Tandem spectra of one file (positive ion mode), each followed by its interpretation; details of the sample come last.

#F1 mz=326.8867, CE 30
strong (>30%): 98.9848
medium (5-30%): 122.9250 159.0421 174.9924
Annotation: Reads as inorganic or metal-containing ion. The spectrum may be mixed. It comes off at 43.8 min.

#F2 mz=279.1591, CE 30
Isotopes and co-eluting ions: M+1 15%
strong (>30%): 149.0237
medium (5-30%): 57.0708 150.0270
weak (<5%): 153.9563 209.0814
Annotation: [M+H]+ of C16H22O4; a weak lead is Dibutyl phthalate, CCCCOC(=O)c1ccccc1C(=O)OCCCC or something close to it. Likely class: Benzene and substituted derivatives. It comes off at 43.0 min.
Candidates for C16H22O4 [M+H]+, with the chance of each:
- Dibutyl phthalate, CCCCOC(=O)c1ccccc1C(=O)OCCCC: 55%
- Diisobutyl phthalate, CC(C)COC(=O)c1ccccc1C(=O)OCC(C)C: 11%
- other: 34%
Fragment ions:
- 209.0814 = C11H13O4+ loss of C5H10
- 149.0237 = C8H5O3+
- 57.0708 = C4H9+

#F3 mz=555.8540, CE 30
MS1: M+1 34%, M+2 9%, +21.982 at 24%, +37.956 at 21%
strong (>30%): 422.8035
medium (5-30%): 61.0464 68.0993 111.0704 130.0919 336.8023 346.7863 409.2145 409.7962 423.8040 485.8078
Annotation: Reads as inorganic or metal-containing ion. It comes off at 43.8 min.

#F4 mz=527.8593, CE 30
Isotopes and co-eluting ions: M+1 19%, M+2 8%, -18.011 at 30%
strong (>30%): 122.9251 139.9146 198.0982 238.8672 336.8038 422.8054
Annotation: Reads as inorganic or metal-containing ion. It comes off at 43.4 min.

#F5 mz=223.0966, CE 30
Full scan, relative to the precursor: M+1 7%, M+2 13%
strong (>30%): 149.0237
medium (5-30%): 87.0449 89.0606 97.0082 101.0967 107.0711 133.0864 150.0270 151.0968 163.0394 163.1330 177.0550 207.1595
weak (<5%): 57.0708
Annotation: Likely Diethyl phthalate, CCOC(=O)c1ccccc1C(=O)OCC (C12H14O4, [M+H]+). Likely class: Benzene and substituted derivatives. It comes off at 43.6 min.
Candidates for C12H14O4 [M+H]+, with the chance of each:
- Diethyl phthalate, CCOC(=O)c1ccccc1C(=O)OCC: 85%
- other: 15%
Fragment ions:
- 177.0550 = C10H9O3+ loss of C2H6O
- 163.0394 = C9H7O3+ loss of C3H8O
- 149.0237 = C8H5O3+ loss of C4H10O
- 107.0711 = C4H11O3+
- 89.0606 = C4H9O2+
- 87.0449 = C4H7O2+
- 57.0708 = C4H9+

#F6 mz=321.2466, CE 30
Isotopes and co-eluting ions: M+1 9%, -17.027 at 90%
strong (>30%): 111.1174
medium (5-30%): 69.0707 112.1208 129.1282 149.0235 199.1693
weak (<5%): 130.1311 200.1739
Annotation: Likely formula C16H30O5 ([M+NH4]+, ion C16H34NO5+). What was isolated is the M+1 isotope of that ion. It comes off at 43.6 min.

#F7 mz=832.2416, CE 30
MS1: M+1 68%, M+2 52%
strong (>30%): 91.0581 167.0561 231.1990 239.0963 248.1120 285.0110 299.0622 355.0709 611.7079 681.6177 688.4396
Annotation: Reads as siloxane background ion. This scan alone may not settle the call. It comes off at 43.8 min.

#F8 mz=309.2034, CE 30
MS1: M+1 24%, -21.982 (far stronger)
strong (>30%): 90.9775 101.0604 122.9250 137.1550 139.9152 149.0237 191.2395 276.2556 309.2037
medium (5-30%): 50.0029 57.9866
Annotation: The ion is C16H30NaO4+. Another ion of the same compound would help confirm this. Some main peaks are unassigned, so the spectrum may be mixed. It comes off at 43.2 min.

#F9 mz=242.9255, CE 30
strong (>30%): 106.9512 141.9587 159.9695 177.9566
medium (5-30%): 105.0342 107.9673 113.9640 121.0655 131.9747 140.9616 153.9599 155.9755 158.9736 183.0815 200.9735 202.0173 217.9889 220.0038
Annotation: Reads as inorganic or metal-containing ion. It comes off at 43.2 min.

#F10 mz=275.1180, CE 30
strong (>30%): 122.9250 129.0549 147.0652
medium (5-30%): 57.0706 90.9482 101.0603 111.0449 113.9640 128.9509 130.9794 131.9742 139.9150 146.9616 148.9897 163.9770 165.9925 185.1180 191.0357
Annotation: Likely iron adduct ion: FeC12H24N2Na+. The spectrum may be mixed. It comes off at 43.8 min.

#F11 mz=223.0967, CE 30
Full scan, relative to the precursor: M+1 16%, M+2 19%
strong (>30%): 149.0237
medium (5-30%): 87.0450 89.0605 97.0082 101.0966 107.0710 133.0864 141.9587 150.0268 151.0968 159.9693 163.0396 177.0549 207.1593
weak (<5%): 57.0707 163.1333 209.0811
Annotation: Likely Diethyl phthalate, CCOC(=O)c1ccccc1C(=O)OCC (C12H14O4, [M+H]+). Likely class: Benzene and substituted derivatives. It comes off at 43.0 min.
Candidates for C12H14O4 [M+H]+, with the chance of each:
- Diethyl phthalate, CCOC(=O)c1ccccc1C(=O)OCC: 85%
- other: 15%
Fragment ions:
- 209.0811 = C11H13O4+ loss of CH2
- 177.0549 = C10H9O3+ loss of C2H6O
- 163.0396 = C9H7O3+ loss of C3H8O
- 149.0237 = C8H5O3+ loss of C4H10O
- 107.0710 = C4H11O3+
- 89.0605 = C4H9O2+
- 87.0450 = C4H7O2+
- 57.0707 = C4H9+

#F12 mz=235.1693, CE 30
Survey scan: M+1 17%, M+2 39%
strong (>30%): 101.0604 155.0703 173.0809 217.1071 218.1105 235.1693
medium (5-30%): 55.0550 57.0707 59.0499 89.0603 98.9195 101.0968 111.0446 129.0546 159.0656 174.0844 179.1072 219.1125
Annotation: Tentative composition C15H23O2+. This spectrum alone may not be enough to confirm it. Some main peaks are unassigned, so the spectrum may be mixed. It comes off at 43.1 min.

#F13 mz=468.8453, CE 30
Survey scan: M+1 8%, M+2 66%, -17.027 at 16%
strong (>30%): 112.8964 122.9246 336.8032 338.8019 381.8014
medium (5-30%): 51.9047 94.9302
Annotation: Reads as inorganic or metal-containing ion. It comes off at 43.3 min.

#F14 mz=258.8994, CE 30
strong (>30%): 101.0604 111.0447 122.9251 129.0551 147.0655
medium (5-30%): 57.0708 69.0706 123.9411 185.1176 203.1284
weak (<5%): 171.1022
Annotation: Unassigned. The spectrum may be mixed. It comes off at 43.1 min.

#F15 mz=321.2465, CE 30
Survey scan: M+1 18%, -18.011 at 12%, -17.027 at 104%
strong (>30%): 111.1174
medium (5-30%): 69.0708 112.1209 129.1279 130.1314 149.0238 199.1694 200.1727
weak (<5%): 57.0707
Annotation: Likely formula C16H30O5 ([M+NH4]+, ion C16H34NO5+). What was isolated is the M+1 isotope of that ion. It comes off at 43.0 min.

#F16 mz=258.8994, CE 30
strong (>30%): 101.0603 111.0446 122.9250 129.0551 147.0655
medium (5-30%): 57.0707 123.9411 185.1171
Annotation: No confident match or formula. The spectrum may be mixed. It comes off at 43.7 min.

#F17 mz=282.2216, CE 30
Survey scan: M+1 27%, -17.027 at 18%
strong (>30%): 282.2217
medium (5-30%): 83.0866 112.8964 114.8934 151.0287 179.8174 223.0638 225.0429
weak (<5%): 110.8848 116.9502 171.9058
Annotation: Reads as siloxane background ion. It comes off at 43.0 min.

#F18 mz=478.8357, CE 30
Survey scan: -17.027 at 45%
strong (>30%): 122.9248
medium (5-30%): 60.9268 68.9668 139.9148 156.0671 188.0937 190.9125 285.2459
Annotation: Reads as inorganic or metal-containing ion. It comes off at 43.1 min.

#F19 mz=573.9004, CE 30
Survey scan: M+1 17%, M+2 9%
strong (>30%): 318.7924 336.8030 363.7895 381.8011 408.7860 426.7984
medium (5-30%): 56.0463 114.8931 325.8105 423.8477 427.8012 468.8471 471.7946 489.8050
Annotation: Reads as inorganic or metal-containing ion. It comes off at 43.8 min.

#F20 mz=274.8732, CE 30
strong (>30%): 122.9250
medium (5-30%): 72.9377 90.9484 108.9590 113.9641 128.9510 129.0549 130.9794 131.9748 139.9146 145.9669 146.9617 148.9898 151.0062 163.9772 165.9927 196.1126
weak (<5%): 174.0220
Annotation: Reads as inorganic or metal-containing ion. It comes off at 43.4 min.

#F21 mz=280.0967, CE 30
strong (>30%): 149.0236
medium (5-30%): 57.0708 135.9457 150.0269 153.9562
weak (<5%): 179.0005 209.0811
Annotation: Ranked ion formulas (unconfirmed): C17H14NO3+ (32% of fragment height). The spectrum may be mixed. It comes off at 43.6 min.

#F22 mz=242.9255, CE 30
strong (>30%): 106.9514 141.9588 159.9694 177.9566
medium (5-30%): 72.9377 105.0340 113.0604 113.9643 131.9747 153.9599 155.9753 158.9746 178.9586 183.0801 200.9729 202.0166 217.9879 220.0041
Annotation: Reads as inorganic or metal-containing ion. The spectrum may be mixed. It comes off at 43.8 min.

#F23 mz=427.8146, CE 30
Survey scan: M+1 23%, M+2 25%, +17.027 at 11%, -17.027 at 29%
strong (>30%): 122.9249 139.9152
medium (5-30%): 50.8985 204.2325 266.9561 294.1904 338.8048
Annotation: Reads as inorganic or metal-containing ion. It comes off at 42.9 min.

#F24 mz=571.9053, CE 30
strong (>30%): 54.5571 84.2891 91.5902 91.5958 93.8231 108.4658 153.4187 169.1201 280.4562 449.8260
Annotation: Reads as inorganic or metal-containing ion. This scan alone may not settle the call. It comes off at 43.2 min.

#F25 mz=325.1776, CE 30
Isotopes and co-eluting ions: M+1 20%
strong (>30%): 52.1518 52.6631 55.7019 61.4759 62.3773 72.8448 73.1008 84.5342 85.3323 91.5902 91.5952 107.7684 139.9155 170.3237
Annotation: The ion is C16H30KO4+. Another ion of the same compound would help confirm this. Some main peaks are unassigned, so the spectrum may be mixed. It comes off at 43.7 min.

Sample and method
Organism listed for the study: Reticulitermes speratus
MS platform: Q Exactive
Sample metadata: organism: Reticulitermes speratus; isolate: KF_MT548; tissue: King food
Repository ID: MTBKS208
